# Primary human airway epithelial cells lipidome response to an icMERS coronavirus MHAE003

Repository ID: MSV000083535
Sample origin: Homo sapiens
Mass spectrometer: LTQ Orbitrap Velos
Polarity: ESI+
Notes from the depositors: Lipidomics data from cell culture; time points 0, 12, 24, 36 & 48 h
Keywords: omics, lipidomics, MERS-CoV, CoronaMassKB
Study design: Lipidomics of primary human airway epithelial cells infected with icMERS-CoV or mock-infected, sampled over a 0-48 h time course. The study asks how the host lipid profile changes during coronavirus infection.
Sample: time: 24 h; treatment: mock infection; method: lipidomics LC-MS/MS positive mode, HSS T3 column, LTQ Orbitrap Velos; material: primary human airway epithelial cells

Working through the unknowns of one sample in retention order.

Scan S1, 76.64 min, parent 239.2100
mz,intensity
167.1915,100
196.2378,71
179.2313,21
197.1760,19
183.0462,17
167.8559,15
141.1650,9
Composition C14H27N2O+; not identified further. This scan alone may not settle the call. Much of the strong signal is not assigned to this ion.

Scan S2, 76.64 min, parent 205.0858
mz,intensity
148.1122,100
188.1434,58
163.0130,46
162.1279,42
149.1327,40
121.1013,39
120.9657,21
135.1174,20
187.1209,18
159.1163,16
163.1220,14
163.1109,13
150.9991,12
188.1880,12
Unassigned.

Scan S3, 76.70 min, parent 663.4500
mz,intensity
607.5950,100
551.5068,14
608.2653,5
Composition C42H64O4P+; not identified further. This scan alone may not settle the call. Much of the strong signal is not assigned to this ion.

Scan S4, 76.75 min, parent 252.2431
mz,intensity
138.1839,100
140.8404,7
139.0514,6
Composition C15H30N3+; not identified further. This scan alone may not settle the call. Much of the strong signal is not assigned to this ion.

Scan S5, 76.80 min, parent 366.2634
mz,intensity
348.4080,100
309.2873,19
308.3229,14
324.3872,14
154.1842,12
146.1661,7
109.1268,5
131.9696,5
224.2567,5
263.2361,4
Best ion formula, uncertain: C21H36NO4+. This scan alone may not settle the call. Much of the strong signal is not assigned to this ion.

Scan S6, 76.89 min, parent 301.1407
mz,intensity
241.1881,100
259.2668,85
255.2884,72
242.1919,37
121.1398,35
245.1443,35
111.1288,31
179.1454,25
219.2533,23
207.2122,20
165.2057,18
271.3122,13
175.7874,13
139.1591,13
Best ion formula, uncertain: C16H22NaO4+. This scan alone may not settle the call.

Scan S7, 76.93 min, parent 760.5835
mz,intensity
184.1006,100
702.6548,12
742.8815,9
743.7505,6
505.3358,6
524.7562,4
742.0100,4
Best ion formula, uncertain: C42H83NO8P+. Estimated probability 0.88.

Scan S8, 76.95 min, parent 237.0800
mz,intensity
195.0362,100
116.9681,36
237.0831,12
Reads as calcium adduct ion (CaC8H21O3S+). Estimated probability 0.93.

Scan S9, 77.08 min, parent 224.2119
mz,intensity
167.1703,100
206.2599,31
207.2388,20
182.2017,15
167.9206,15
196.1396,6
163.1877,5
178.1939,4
Composition C13H26N3+; not identified further. This scan alone may not settle the call. Much of the strong signal is not assigned to this ion.

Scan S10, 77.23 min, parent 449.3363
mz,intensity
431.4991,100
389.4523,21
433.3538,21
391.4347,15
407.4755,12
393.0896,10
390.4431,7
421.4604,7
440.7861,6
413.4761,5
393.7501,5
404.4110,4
Best ion formula, uncertain: C26H45N2O4+. This scan alone may not settle the call. Much of the strong signal is not assigned to this ion.

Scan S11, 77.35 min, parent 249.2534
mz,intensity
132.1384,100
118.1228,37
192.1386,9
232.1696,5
Fragments with one fitting formula: 132.1384 C7H18NO+, 118.1228 C6H16NO+.

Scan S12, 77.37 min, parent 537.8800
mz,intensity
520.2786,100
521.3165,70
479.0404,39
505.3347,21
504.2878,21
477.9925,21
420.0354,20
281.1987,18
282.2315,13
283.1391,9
Reads as inorganic or metal-containing ion. This scan alone may not settle the call. Estimated probability 0.78.

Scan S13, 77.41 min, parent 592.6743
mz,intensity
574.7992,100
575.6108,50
Best ion formula, uncertain: C41H86N+.

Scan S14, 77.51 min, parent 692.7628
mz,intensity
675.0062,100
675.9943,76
Reads as inorganic or metal-containing ion. This scan alone may not settle the call. Estimated probability 0.75.

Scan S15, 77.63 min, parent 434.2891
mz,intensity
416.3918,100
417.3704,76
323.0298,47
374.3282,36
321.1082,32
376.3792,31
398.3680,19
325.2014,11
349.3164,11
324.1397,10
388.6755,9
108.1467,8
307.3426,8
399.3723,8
Best ion formula, uncertain: C25H40NO5+. Much of the strong signal is not assigned to this ion.

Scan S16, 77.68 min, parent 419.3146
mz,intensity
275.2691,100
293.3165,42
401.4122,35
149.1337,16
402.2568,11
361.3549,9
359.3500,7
Best ion formula, uncertain: C26H43O4+. Much of the strong signal is not assigned to this ion.

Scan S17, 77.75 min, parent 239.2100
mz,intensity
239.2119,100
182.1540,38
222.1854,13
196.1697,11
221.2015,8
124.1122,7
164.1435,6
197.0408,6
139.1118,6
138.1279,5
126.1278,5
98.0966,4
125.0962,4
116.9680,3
C14H27N2O+; most likely C14H26N2O as [M+H]+. No structure assigned. Estimated probability 0.71.
Peaks:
- 98.0966: C6H12N+
- 124.1122: C8H14N+
- 125.0962: C8H13O+
- 126.1278: C8H16N+
- 138.1279: C9H16N+
- 139.1118: C9H15O+
- 164.1435: C11H18N+ (C3H9NO lost)
- 182.1540: C11H20NO+ (C3H7N lost)
- 196.1697: C12H22NO+ (C2H5N lost)
- 221.2015: C14H25N2+ (H2O lost)
- 222.1854: C14H24NO+ (NH3 lost)
- 239.2119: precursor

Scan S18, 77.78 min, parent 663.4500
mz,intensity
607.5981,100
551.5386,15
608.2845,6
Composition C42H64O4P+; not identified further. This scan alone may not settle the call. Much of the strong signal is not assigned to this ion.

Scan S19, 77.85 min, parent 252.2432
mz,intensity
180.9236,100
Composition C15H30N3+; not identified further. This scan alone may not settle the call. Much of the strong signal is not assigned to this ion.

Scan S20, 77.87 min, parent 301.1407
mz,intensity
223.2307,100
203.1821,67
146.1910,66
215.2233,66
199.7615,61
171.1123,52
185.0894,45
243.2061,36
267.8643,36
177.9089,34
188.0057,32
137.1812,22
Best ion formula, uncertain: C16H22NaO4+. This ion alone may not settle the call.

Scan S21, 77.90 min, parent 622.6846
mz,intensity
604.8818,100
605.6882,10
Best ion formula, uncertain: C42H88NO+. This scan alone may not settle the call.

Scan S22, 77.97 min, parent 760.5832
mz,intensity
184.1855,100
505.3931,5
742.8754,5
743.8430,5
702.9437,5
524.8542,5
Composition C42H83NO8P+; not identified further. Much of the strong signal is not assigned to this ion.

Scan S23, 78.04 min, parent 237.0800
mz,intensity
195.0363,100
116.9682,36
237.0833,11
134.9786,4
Reads as calcium adduct ion (CaC8H21O3S+). Estimated probability 0.93.

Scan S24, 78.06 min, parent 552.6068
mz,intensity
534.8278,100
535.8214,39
Best ion formula, uncertain: C37H78NO+. This scan alone may not settle the call.

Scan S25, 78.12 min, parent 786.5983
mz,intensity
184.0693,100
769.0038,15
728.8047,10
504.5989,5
Best ion formula, uncertain: C44H85NO8P+.

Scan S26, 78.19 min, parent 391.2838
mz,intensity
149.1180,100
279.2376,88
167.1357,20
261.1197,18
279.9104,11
Best ion formula, uncertain: C24H39O4+. Much of the strong signal is not assigned to this ion.

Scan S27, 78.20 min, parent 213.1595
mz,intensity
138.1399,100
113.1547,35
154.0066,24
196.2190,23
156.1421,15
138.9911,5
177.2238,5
Best ion formula, uncertain: C11H21N2O2+. Estimated probability 0.70.

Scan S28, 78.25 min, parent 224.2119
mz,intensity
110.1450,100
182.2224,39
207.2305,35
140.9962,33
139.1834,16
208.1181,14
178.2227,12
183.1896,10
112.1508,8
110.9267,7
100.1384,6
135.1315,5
Composition C13H26N3+; not identified further. This scan alone may not settle the call. Much of the strong signal is not assigned to this ion.

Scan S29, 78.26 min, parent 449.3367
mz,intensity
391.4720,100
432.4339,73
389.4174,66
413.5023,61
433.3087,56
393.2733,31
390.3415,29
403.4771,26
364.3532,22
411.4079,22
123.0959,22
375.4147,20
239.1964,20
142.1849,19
Best ion formula, uncertain: C26H45N2O4+. This scan alone may not settle the call. Much of the strong signal is not assigned to this ion.
